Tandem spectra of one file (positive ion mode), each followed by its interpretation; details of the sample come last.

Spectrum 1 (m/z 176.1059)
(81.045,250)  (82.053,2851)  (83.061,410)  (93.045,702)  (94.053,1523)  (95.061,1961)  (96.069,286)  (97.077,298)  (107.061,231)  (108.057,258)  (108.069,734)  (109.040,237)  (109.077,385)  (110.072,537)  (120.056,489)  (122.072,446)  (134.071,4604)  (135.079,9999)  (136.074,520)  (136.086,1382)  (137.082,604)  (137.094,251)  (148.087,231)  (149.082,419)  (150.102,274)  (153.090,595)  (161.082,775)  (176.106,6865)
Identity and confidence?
Ion formula probably C11H14NO+. The call may need more than this one scan. Elutes at 6.6 min.

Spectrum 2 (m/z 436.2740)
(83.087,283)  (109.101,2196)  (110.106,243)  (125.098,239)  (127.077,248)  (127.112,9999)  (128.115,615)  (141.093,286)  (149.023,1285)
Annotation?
Small ions: 127.112 C8H15O+, 109.101 C8H13+. Elutes at 6.7 min.

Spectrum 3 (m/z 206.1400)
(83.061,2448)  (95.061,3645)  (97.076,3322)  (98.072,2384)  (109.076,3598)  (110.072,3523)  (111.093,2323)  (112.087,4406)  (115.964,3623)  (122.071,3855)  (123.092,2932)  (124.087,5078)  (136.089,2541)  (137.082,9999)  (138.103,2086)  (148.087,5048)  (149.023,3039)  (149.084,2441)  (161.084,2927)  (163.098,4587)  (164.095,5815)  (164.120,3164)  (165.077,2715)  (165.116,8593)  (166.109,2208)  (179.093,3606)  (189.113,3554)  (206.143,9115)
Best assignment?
Neutral losses: NH3 to 189.113. Small ions: 163.098 C8H11N4+, 148.087 C8H10N3+, 137.082 C6H9N4+, 124.087 C6H10N3+, 109.076 C6H9N2+, 97.076 C5H9N2+, 95.061 C5H7N2+, 83.061 C4H7N2+. Elutes at 6.6 min.

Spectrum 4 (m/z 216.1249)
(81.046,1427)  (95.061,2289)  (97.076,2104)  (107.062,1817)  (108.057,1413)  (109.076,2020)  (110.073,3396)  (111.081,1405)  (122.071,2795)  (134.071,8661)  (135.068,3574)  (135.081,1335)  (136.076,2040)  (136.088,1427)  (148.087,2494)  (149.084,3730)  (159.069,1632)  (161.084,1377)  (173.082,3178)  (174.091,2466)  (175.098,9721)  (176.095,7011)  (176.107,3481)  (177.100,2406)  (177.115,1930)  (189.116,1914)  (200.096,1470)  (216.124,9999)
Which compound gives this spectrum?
Ion formula C11H14N5+; adduct and structure open. A better scan would help confirm this. Elutes at 6.7 min.

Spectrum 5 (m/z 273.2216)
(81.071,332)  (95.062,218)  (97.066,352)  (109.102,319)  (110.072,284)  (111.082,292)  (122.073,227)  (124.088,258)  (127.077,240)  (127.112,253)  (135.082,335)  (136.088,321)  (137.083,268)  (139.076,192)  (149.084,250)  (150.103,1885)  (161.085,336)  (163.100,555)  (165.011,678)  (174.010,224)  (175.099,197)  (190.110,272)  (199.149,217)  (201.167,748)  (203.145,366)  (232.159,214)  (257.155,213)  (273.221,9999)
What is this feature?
Ion formula probably C19H29O+. A better scan would help confirm this. Elutes at 6.7 min.

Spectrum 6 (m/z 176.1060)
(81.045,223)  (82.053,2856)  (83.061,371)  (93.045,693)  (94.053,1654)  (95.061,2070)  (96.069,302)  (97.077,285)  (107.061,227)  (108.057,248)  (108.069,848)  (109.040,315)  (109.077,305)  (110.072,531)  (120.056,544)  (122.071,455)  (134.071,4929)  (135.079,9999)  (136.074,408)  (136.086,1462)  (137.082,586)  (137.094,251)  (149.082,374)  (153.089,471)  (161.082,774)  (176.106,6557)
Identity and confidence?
Small ions: 161.082 C8H9N4+, 137.082 C6H9N4+, 136.086 C7H10N3+, 134.071 C7H8N3+. Elutes at 6.7 min.

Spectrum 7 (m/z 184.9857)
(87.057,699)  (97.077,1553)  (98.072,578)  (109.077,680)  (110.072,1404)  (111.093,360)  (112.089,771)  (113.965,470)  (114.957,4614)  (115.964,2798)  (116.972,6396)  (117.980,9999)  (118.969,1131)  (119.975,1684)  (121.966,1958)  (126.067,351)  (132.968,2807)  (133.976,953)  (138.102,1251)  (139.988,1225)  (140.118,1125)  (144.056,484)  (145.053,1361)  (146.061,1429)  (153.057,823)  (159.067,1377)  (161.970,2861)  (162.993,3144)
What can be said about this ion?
Reads as inorganic or metal-containing ion. (p = 0.80). Elutes at 6.7 min.

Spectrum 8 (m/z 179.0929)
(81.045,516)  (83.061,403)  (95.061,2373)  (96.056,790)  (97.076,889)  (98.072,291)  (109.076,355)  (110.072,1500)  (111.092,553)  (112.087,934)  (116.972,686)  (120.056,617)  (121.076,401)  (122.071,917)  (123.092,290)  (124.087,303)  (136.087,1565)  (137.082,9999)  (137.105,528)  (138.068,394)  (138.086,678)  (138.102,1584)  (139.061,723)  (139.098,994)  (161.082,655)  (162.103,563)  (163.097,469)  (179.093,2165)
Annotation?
Fragments: 137.082 C6H9N4+, 136.087 C7H10N3+, 95.061 C5H7N2+. Ion C8H11N4O+, likely [M+H]+ of C8H10N4O; structure open. (p = 0.84). Elutes at 6.6 min.

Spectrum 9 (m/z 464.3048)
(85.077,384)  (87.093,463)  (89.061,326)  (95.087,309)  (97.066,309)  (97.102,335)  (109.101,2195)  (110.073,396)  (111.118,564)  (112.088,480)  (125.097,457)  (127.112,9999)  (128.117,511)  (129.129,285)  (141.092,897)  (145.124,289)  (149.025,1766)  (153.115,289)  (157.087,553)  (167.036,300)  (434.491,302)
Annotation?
Small ions: 157.087 C8H13O3+, 127.112 C8H15O+, 109.101 C8H13+. Elutes at 6.7 min.

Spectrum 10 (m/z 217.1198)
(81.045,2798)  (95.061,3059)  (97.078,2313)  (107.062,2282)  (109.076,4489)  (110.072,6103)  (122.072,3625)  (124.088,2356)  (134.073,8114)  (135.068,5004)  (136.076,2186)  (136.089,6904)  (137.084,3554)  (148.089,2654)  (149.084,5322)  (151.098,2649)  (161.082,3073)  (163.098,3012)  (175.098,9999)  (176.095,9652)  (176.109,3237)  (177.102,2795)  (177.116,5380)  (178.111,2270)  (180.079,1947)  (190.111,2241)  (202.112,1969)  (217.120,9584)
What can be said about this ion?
Ion formula probably C10H13N6+. A better scan would help confirm this. Elutes at 6.6 min.

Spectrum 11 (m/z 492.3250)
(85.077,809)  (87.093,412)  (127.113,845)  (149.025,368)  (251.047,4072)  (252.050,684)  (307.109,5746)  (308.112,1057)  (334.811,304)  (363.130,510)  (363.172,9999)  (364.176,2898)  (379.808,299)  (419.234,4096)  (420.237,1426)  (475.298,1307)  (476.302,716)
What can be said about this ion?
Main product ions: 419.234 C24H36O4P+, 363.172 C20H28O4P+, 307.109 C16H20O4P+. [M+NH4]+ of C28H43O4P; best candidate, uncertain: bis(2,4-ditert-butylphenyl) hydrogen phosphate, CC(C)(C)c1ccc(OP(=O)(O)Oc2ccc(C(C)(C)C)cc2C(C)(C)C)c(C(C)(C)C)c1. Likely class: Organic phosphoric acids and derivatives. (p = 0.63). Elutes at 6.5 min.
Chance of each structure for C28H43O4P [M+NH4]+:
- bis(2,4-ditert-butylphenyl) hydrogen phosphate, CC(C)(C)c1ccc(OP(=O)(O)Oc2ccc(C(C)(C)C)cc2C(C)(C)C)c(C(C)(C)C)c1 63%
- bis(2,6-ditert-butylphenyl) hydrogen phosphate, CC(C)(C)c1cccc(C(C)(C)C)c1OP(=O)(O)Oc1c(C(C)(C)C)cccc1C(C)(C)C 4%
- bis(3,5-ditert-butylphenyl) hydrogen phosphate, CC(C)(C)c1cc(OP(=O)(O)Oc2cc(C(C)(C)C)cc(C(C)(C)C)c2)cc(C(C)(C)C)c1 3%
- not listed 30%

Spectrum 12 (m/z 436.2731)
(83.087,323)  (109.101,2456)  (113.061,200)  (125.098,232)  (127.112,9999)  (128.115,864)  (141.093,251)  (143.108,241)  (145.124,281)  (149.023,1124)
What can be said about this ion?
Ranked ion formulas (unconfirmed): C21H42NO6S+ (55% of fragment height). Small ions: 127.112 C8H15O+, 109.101 C8H13+. Elutes at 6.6 min.

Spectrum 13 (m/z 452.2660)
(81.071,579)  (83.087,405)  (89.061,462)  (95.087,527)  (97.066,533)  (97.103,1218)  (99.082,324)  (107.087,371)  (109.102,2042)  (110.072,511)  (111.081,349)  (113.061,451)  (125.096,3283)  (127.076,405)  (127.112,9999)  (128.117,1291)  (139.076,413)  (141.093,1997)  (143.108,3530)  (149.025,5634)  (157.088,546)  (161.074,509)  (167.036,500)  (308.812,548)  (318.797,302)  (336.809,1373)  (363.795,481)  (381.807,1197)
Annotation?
Small ions: 127.112 C8H15O+, 109.102 C8H13+. Elutes at 6.6 min.

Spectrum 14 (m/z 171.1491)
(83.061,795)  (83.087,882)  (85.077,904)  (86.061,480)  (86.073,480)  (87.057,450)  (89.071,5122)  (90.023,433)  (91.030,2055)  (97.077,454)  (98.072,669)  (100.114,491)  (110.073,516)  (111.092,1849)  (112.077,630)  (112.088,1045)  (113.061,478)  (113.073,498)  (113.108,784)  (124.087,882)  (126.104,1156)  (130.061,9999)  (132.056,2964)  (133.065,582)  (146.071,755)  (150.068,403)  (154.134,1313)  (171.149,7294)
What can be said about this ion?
Ion formula probably C9H19N2O+. The call may need more than this one scan. Elutes at 6.6 min.

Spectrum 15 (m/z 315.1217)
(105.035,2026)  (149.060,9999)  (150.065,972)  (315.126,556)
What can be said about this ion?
Likely Diethylene glycol dibenzoate, O=C(OCCOCCOC(=O)c1ccccc1)c1ccccc1 or a close isomer (C18H18O5, [M+H]+). (p = 0.89). Elutes at 6.7 min.
Chance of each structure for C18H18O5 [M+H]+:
- Diethylene glycol dibenzoate, O=C(OCCOCCOC(=O)c1ccccc1)c1ccccc1 42%
- not listed 58%

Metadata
Source given for the study: Bike
Mass spectrometer: Q Exactive
Study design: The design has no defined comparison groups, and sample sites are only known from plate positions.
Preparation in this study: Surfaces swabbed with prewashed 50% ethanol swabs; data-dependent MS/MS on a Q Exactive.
Sample metadata: material: swab of bike, helmet or lock surface; extract: 50% ethanol swab; setting: bike and helmet surfaces
Data set: Wide MS Course Human Habitat Group 1
Accession: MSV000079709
